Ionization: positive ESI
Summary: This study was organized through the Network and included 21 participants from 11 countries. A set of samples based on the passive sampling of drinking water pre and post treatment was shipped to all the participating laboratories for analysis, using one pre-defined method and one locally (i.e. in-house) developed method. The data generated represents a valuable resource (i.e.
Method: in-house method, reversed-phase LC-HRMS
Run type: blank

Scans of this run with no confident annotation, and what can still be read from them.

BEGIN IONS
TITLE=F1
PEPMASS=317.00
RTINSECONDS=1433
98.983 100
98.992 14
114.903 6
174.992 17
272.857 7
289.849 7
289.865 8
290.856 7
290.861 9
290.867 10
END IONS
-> Likely inorganic or metal-containing ion. Confidence 0.65.

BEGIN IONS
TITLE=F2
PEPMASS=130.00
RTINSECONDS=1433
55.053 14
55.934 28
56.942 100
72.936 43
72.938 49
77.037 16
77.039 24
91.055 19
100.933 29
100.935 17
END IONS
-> Likely inorganic or metal-containing ion. Confidence 0.80.

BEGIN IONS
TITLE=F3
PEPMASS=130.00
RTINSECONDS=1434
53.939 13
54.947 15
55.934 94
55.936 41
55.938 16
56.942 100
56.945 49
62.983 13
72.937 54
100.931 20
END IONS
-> Likely inorganic or metal-containing ion. Confidence 0.80.

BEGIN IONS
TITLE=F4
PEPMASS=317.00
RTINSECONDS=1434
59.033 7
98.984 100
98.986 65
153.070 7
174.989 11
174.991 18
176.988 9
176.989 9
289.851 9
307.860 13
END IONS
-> Likely inorganic or metal-containing ion. Confidence 0.65.

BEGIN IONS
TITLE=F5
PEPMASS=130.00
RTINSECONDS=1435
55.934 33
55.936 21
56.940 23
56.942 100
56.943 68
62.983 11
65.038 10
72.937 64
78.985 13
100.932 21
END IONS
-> Likely inorganic or metal-containing ion. Confidence 0.65.

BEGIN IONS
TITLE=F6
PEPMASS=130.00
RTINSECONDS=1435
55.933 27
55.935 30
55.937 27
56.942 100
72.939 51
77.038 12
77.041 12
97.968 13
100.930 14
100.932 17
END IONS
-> Likely inorganic or metal-containing ion. Confidence 0.65.

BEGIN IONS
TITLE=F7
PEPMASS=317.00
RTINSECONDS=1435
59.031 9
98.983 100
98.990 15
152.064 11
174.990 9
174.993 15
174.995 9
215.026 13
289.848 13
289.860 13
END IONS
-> Likely inorganic or metal-containing ion. Confidence 0.65.

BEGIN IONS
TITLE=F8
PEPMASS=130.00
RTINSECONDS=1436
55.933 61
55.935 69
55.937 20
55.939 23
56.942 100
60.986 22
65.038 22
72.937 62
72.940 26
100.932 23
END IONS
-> Likely inorganic or metal-containing ion. This scan alone may not settle the call. Confidence 0.78.

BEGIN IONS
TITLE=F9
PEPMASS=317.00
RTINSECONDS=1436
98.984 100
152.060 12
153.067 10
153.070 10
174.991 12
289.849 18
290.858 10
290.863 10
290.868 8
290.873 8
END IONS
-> Likely inorganic or metal-containing ion. Confidence 0.65.

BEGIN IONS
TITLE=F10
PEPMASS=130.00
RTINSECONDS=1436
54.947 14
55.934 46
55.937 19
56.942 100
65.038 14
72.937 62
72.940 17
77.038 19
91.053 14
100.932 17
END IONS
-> Likely inorganic or metal-containing ion. Confidence 0.80.

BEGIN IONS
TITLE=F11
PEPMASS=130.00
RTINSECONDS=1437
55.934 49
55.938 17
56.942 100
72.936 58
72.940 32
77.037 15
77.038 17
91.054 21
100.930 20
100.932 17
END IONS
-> Likely inorganic or metal-containing ion. Confidence 0.80.

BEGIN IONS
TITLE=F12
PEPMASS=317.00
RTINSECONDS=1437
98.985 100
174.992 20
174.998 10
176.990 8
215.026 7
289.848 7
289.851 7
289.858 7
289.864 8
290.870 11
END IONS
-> Likely inorganic or metal-containing ion. Confidence 0.65.

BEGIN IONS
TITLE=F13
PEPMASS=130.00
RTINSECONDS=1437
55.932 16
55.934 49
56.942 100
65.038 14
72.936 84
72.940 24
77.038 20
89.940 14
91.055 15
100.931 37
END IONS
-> Likely inorganic or metal-containing ion. Confidence 0.80.

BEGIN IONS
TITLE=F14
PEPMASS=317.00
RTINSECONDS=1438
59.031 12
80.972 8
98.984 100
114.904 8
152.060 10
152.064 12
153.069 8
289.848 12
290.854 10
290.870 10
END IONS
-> Likely inorganic or metal-containing ion. Confidence 0.65.

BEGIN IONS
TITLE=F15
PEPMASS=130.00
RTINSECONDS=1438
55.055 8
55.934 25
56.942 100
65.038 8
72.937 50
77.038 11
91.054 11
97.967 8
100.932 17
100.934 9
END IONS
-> Likely inorganic or metal-containing ion. Confidence 0.80.

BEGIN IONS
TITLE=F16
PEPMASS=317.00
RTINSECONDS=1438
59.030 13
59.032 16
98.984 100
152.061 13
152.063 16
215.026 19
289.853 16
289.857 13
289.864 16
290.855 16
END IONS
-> Likely inorganic or metal-containing ion. Confidence 0.65.

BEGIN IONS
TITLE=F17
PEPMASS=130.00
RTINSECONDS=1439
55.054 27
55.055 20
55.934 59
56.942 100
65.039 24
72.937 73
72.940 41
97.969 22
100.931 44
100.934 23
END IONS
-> Likely inorganic or metal-containing ion. Confidence 0.65.

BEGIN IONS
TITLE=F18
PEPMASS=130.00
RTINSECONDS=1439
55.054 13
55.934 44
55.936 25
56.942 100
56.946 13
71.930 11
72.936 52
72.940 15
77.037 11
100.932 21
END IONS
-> Likely inorganic or metal-containing ion. Confidence 0.80.

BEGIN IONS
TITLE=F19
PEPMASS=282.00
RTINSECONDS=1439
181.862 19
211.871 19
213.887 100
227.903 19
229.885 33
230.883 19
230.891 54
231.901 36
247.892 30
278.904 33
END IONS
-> Likely inorganic or metal-containing ion. Confidence 0.80.

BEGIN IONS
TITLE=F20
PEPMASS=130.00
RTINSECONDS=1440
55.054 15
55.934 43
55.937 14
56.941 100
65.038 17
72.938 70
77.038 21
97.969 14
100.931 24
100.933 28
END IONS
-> Likely inorganic or metal-containing ion. Confidence 0.80.

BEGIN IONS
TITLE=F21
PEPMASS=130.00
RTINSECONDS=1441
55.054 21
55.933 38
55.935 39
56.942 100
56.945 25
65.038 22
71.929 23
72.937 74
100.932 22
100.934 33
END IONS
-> Likely inorganic or metal-containing ion. Confidence 0.80.

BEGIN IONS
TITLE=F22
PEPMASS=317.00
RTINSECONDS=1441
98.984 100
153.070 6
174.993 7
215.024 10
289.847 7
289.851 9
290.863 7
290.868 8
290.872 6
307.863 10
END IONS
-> Likely inorganic or metal-containing ion. Confidence 0.65.

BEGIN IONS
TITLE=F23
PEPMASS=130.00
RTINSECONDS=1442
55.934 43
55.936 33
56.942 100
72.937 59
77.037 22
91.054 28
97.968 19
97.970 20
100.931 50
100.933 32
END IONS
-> Likely inorganic or metal-containing ion. Confidence 0.80.

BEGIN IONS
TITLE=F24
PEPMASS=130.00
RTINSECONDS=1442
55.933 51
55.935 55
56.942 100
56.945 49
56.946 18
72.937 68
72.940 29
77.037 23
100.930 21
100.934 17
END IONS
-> Formula: undetermined. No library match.

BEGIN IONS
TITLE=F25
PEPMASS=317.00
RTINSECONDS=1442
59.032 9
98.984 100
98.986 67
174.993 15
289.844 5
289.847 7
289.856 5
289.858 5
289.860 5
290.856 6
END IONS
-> Likely inorganic or metal-containing ion. Confidence 0.65.

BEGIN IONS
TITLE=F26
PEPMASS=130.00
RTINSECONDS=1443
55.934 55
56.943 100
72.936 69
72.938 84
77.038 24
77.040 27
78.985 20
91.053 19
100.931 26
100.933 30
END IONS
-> Likely inorganic or metal-containing ion. Confidence 0.80.

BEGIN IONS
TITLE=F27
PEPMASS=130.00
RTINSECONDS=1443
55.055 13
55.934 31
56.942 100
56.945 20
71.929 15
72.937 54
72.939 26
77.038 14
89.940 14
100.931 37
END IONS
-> Likely inorganic or metal-containing ion. Confidence 0.80.

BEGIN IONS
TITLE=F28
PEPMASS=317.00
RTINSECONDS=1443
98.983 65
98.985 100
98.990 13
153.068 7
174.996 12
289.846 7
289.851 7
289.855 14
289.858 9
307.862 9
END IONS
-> Likely inorganic or metal-containing ion. Confidence 0.65.

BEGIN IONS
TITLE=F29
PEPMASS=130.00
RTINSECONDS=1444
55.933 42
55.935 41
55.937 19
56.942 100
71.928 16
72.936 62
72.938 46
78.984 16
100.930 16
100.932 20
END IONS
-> Likely inorganic or metal-containing ion. Confidence 0.80.

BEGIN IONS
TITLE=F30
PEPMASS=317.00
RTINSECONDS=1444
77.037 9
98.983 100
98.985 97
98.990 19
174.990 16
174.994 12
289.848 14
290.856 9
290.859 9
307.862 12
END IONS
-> Likely inorganic or metal-containing ion. Confidence 0.65.
